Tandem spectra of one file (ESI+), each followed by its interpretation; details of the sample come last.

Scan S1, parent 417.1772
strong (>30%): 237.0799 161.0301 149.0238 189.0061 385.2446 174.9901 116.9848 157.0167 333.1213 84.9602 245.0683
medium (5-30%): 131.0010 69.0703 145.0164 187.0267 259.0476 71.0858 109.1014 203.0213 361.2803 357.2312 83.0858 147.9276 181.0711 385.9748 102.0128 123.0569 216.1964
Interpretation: Small ions: 109.1014 C8H13+, 83.0858 C6H11+, 71.0858 C5H11+, 69.0703 C5H9+. Formula: undetermined. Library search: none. RT 10.9 min. CE 35.

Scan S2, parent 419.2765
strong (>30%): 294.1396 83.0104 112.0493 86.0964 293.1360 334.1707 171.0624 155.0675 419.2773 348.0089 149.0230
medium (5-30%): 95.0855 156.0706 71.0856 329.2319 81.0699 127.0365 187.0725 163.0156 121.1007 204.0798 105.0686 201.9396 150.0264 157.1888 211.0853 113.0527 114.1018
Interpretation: Small ions: 149.0230 C8H5O3+, 95.0855 C7H11+, 86.0964 C5H12N+, 81.0699 C6H9+, 71.0856 C5H11+. Often a marker: 149.0230 (phthalate), 86.0964 (leucine or isoleucine immonium); isomers are possible. Formula: undetermined. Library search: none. RT 10.7 min. CE 35.

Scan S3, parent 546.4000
strong (>30%): 529.3729 [C29H53O8+ (loss of NH3)] 89.0599 133.0860 291.2320 [C19H31O2+] 121.0649 [C8H9O+] 403.2325 [C20H35O8+ (loss of C9H21N)] 247.2056 [C17H27O+] 546.3996 [precursor]
medium (5-30%): 165.0911 [C10H13O2+] 177.1121 85.1013 [C6H13+] 335.2581 147.0804 [C10H11O+] 209.1173 [C12H17O3+] 87.0443 [C4H7O2+] 93.0700 [C7H9+] 149.0961 [C10H13O+] 315.1802 [C16H27O6+] 221.1384
weak (<5%): 135.0805 [C9H11O+] 91.0544 [C7H7+] 485.3466 [C27H49O7+ (loss of C2H7NO)] 359.2060 317.2475 273.2213 163.1119 191.1068 104.1072
Interpretation: Tentatively CCCCCCCCCc1ccc(OCCOCCOCCOCCOCCOCCOCCO)cc1 or a related isomer (C29H52O8, [M+NH4]+). Class: Benzene and substituted derivatives. RT 10.8 min. CE 35.
Candidates for C29H52O8 [M+NH4]+, with the chance of each: CCCCCCCCCc1ccc(OCCOCCOCCOCCOCCOCCOCCO)cc1: 22%; CCCCCCC(C)(C)c1ccc(OCCOCCOCCOCCOCCOCCOCCO)cc1: 18%; none of these: 60%

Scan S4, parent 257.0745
strong (>30%): 257.0751 [precursor] 239.0647 [C8H12N2NaO5+ (loss of H2O)] 81.0702 [C6H9+ (loss of C2H5N2NaO6)] 95.0859 [C7H11+ (loss of CH3N2NaO6)]
medium (5-30%): 93.0703 [C7H9+ (loss of CH5N2NaO6)] 57.0701 [C4H9+] 55.0545 [C4H7+] 109.1015 67.0546 [C5H7+ (loss of C3H7N2NaO6)] 123.0811 [C8H11O+ (loss of H3N2NaO5)] 121.1017 197.0123 147.1168 83.0861 [C6H11+ (loss of C2H3N2NaO6)] 101.0600 [C5H9O2+ (loss of C3H5N2NaO4)] 97.0655 [C6H9O+ (loss of C2H5N2NaO5)] 133.1017 107.0856 [C8H11+ (loss of H3N2NaO6)] 69.0702 [C5H9+ (loss of C3H5N2NaO6)] 225.9405 160.1026 131.0855 63.8990 202.7716 175.1484 63.8971 137.0972 182.0129
Interpretation: Tentatively Ethylenediaminetriacetic acid, O=C(O)CNCCN(CC(=O)O)CC(=O)O (C8H14N2O6, [M+Na]+). Another ion of the same compound would help confirm this. RT 10.9 min. CE 35.

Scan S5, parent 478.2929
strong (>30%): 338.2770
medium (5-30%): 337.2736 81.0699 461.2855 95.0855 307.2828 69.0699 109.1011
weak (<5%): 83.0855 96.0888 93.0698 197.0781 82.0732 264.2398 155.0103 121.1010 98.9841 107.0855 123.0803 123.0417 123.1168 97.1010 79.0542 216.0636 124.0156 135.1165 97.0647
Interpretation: Tentative composition C23H45NO7P+. RT 10.8 min. CE 35.

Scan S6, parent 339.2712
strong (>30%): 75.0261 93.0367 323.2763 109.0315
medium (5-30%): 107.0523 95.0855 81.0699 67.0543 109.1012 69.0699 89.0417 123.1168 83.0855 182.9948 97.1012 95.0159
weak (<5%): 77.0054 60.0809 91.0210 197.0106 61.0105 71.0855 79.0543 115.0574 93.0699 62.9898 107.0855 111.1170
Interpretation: Candidate ion formulas, none certain: C21H39OS+ (81% of fragment height). Under C21H39OS+: fragments: 123.1168 C9H15+, 109.1012 C8H13+, 107.0523 C4H11OS+, 97.1012 C7H13+, 95.0855 C7H11+, 93.0367 C3H9OS+, 91.0210 C3H7OS+, 89.0417 C4H9S+, 83.0855 C6H11+, 81.0699 C6H9+, 77.0054 C2H5OS+, 75.0261 C3H7S+, 71.0855 C5H11+, 69.0699 C5H9+, 67.0543 C5H7+, 61.0105 C2H5S+. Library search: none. RT 10.7 min. CE 35.

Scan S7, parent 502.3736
strong (>30%): 485.3464 [C27H49O7+ (loss of NH3)] 89.0598 361.2733 359.2058 [C18H31O7+ (loss of C9H21N)] 133.0860 121.0648 [C8H9O+] 291.2318 165.0910 [C10H13O2+] 71.0857 [C5H11+]
medium (5-30%): 247.2054 [C17H27O+] 93.0700 [C7H9+] 177.1120 85.1013 [C6H13+] 502.3724 [precursor] 91.0544 [C7H7+] 209.1173 [C12H17O3+] 147.0803 [C10H11O+] 81.0700 [C6H9+] 119.0855 [C9H11+] 105.0700 [C8H9+] 79.0544 [C6H7+] 95.0856 [C7H11+] 203.1794 [C15H23+] 330.2790 315.1800 [C16H27O6+ (loss of C11H25NO)] 87.0442 [C4H7O2+] 335.2575 107.0856 [C8H11+]
Interpretation: Tentatively CCCCCCCCCc1ccc(OCCOCCOCCOCCOCCOCCO)cc1 (C27H48O7, [M+NH4]+). RT 10.8 min. CE 35.
Candidates for C27H48O7 [M+NH4]+, with the chance of each: CCCCCCCCCc1ccc(OCCOCCOCCOCCOCCOCCO)cc1: 55%; CCCCCCC(C)(C)c1ccc(OCCOCCOCCOCCOCCOCCO)cc1: 5%; none of these: 40%

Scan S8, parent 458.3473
strong (>30%): 315.1801 [C16H27O6+ (loss of C9H21N)] 121.0646 [C8H9O+] 89.0597 441.3209 [C25H45O6+ (loss of NH3)] 133.0858
medium (5-30%): 165.0908 [C10H13O2+] 71.0855 [C5H11+] 85.1012 [C6H13+] 247.2054 [C17H27O+] 291.2320 209.1170 [C12H17O3+] 93.0698 [C7H9+] 147.0802 [C10H11O+] 271.1543 [C14H23O5+ (loss of C11H25NO)] 177.1119
weak (<5%): 227.1274 [C12H19O4+] 91.0541 335.2570 119.0857 458.3472 [precursor] 149.0960 87.0442 163.1118
Interpretation: Tentatively CCCCCCCCCc1ccc(OCCOCCOCCOCCOCCO)cc1 or a related isomer (C25H44O6, [M+NH4]+). RT 10.8 min. CE 35.
Candidates for C25H44O6 [M+NH4]+, with the chance of each: CCCCCCC(C)(C)c1ccc(OCCOCCOCCOCCOCCO)cc1: 28%; CCCCCCCCCc1ccc(OCCOCCOCCOCCOCCO)cc1: 14%; none of these: 58%

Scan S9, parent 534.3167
strong (>30%): 104.1069 [C5H14NO+] 475.2428 [C21H41NaO8P+ (loss of C3H9N)] 534.3165 [precursor]
medium (5-30%): 146.9816 [C2H5NaO4P+] 86.0965 [C5H12N+] 351.2501 [C19H36NaO4+ (loss of C5H14NO4P)] 184.0731
weak (<5%): 358.0363
Interpretation: A weak lead: LPC 16:0;O, C24H50NO8P, [M+Na]+. RT 10.7 min. CE 35.

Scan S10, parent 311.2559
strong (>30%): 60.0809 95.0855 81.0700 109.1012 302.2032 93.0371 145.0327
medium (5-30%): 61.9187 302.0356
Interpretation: The ion is C17H36NaO3+. Another ion of the same compound would help confirm this. Much of the strong signal is not assigned to this ion. RT 10.9 min. CE 35.

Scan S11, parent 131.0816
strong (>30%): 91.0543 56.0496 [C3H6N+ (loss of C2H5NO2)] 102.0550 [C4H8NO2+ (loss of CH3N)] 131.0816 [precursor]
medium (5-30%): 98.9843 85.0761 [C4H9N2+ (loss of CH2O2)] 116.0621 115.0543 58.0652 [C3H8N+ (loss of C2H3NO2)] 72.0683 88.0394 [C3H6NO2+ (loss of C2H5N)] 57.9349 57.0701 [C4H9+ (loss of CH2N2O2)] 103.0545 54.9470 84.9600 56.9649 74.0968 70.9420 85.0842 68.9429 81.0001
weak (<5%): 87.0919 [C4H11N2+ (loss of CO2)]
Interpretation: C5H11N2O2+; most likely C5H10N2O2 as [M+H]+. No structure assigned. Class: Carboxylic acids and derivatives. RT 10.7 min. CE 35.
Candidates for C5H10N2O2 [M+H]+, with the chance of each: 2-imidazolidin-1-ylacetic acid, O=C(O)CN1CCNC1: 33%; piperazine-2-carboxylic acid, O=C(O)C1CNCCN1: 7%; none of these: 60%

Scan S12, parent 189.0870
strong (>30%): 102.0550 [C4H8NO2+ (loss of C3H5NO2)] 56.0495 [C3H6N+ (loss of C4H7NO4)]
medium (5-30%): 74.0601 [C3H8NO+ (loss of C4H5NO3)] 189.0871 [precursor] 58.0652 [C3H8N+ (loss of C4H5NO4)]
weak (<5%): 70.0652 130.0737 143.0815 85.0761 114.0550
Interpretation: Tentatively 2-[3-(carboxymethyl)imidazolidin-1-yl]acetic acid, O=C(O)CN1CCN(CC(=O)O)C1 (C7H12N2O4, [M+H]+). Class: Carboxylic acids and derivatives. RT 10.7 min. CE 35.
Candidates for C7H12N2O4 [M+H]+, with the chance of each: 2-[3-(carboxymethyl)imidazolidin-1-yl]acetic acid, O=C(O)CN1CCN(CC(=O)O)C1: 62%; none of these: 38%

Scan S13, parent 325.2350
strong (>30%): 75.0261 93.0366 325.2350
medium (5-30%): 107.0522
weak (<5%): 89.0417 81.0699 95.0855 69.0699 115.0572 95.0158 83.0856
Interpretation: The ion is C17H34NaO4+. Another ion of the same compound would help confirm this. Much of the strong signal is not assigned to this ion. RT 10.8 min. CE 35.

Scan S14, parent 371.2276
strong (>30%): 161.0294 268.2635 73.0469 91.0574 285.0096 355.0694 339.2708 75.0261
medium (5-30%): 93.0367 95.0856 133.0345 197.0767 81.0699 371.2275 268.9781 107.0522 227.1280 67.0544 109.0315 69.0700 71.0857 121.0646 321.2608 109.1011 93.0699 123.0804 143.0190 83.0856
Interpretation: Tentative composition C16H35O9+. This spectrum alone may not be enough to confirm it. Much of the strong signal is not assigned to this ion. The spectrum may be mixed. RT 10.8 min. CE 35.

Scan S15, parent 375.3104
strong (>30%): 93.0367 107.0523 75.0261 95.0856 [C7H11+] 265.2524 [C18H33O+ (loss of C3H10O4)] 339.2888 [C21H39O3+ (loss of 2 H2O)]
medium (5-30%): 109.1012 [C8H13+] 81.0699 [C6H9+] 69.0700 [C5H9+] 357.2782 121.1011 [C9H13+] 135.1167 [C10H15+] 97.1011 [C7H13+] 83.0855 [C6H11+] 93.0698 [C7H9+] 149.1326 [C11H17+] 107.0855 [C8H11+] 247.2420 [C18H31+ (loss of C3H12O5)] 329.3234 67.0543 [C5H7+] 91.0575 161.0293 97.0648 [C6H9O+] 123.1168 [C9H15+] 333.2483 133.1011 [C10H13+] 123.0805 [C8H11O+] 161.1322 [C12H17+]
Interpretation: The ion is C21H43O5+. Another ion of the same compound would help confirm this. The spectrum may be mixed. RT 10.6 min. CE 35.

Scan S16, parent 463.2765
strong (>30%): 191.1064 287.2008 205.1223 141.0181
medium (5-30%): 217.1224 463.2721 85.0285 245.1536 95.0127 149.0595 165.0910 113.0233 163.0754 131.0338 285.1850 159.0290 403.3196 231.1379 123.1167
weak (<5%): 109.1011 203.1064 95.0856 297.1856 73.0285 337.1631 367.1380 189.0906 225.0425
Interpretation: Small ions: 159.0290 C6H7O5+, 141.0181 C6H5O4+, 131.0338 C5H7O4+, 123.1167 C9H15+, 113.0233 C5H5O3+, 109.1011 C8H13+, 95.0127 C5H3O2+, 85.0285 C4H5O2+. Candidate ion formulas, none certain: C20H39N4O8+ (97% of fragment height). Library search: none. RT 10.7 min. CE 35.

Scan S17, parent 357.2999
strong (>30%): 95.0856 [C7H11+] 81.0700 [C6H9+] 75.0262 93.0367 339.2707 109.1013 [C8H13+] 107.0856 [C8H11+] 121.1012 [C9H13+] 135.1169 [C10H15+] 67.0543 [C5H7+] 93.0699 [C7H9+] 69.0700 [C5H9+] 83.0857 [C6H11+] 95.0160 149.1325 [C11H17+] 109.0316
medium (5-30%): 161.1325 [C12H17+ (loss of C9H24O4)] 147.1167 [C11H15+] 133.1013 [C10H13+] 97.1013 [C7H13+] 325.2560 105.0700 [C8H9+] 265.2525 [C18H33O+ (loss of C3H8O3)] 119.0856 [C9H11+] 79.0543 [C6H7+] 215.1795 123.1167 [C9H15+] 247.2418 [C18H31+ (loss of C3H10O4)]
Interpretation: C21H41O4+; most likely C21H40O4 as [M+H]+. No structure assigned. The spectrum may be mixed. RT 10.6 min. CE 35.

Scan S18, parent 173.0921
strong (>30%): 173.0926 [precursor] 129.0663 [C5H9N2O2+ (loss of C2H4O)] 143.0819 [C6H11N2O2+ (loss of CH2O)]
medium (5-30%): 110.9411 64.9355 97.0764 [C5H9N2+ (loss of C2H4O3)] 86.0604 [C4H8NO+ (loss of C3H5NO2)] 144.9979 112.9567 98.0842 82.9461 159.0135 130.9823 85.0764 [C4H9N2+ (loss of C3H4O3)] 81.9531 81.9383 127.0505 [C5H7N2O2+ (loss of C2H6O)] 95.0859 56.0498 [C3H6N+ (loss of C4H7NO3)] 67.0545 [C5H7+ (loss of C2H6N2O3)] 59.0494 [C3H7O+ (loss of C4H6N2O2)] 81.0702 [C6H9+ (loss of CH4N2O3)] 63.9276 83.0609 [C4H7N2+ (loss of C3H6O3)]
weak (<5%): 80.9453 99.0918 [C5H11N2+ (loss of C2H2O3)] 58.0655 [C3H8N+ (loss of C4H5NO3)] 68.0497 [C4H6N+ (loss of C3H7NO3)]
Interpretation: The ion is C7H13N2O3+. This scan alone may not settle the call. RT 10.7 min. CE 35.

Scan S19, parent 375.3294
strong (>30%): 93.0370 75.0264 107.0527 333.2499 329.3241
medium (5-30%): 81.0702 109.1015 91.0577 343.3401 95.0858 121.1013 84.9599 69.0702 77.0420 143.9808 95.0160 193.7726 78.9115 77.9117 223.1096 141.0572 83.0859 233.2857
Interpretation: Mass differences fit CH2O2 to 329.3241. Small ions: 121.1013 C9H13+, 109.1015 C8H13+, 95.0858 C7H11+, 83.0859 C6H11+, 81.0702 C6H9+, 69.0702 C5H9+. Formula: undetermined. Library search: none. RT 10.9 min. CE 35.

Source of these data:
Mass spectrometer: Thermo Orbitrap ID-X tribrid
Run type: pooled QC
Sample metadata: chromatography: Reversed phase; Thermo Accucore C18 (100 2.1mm, 2.6um); material: Blood (plasma)
Dataset: Metabolomics of COVID patients
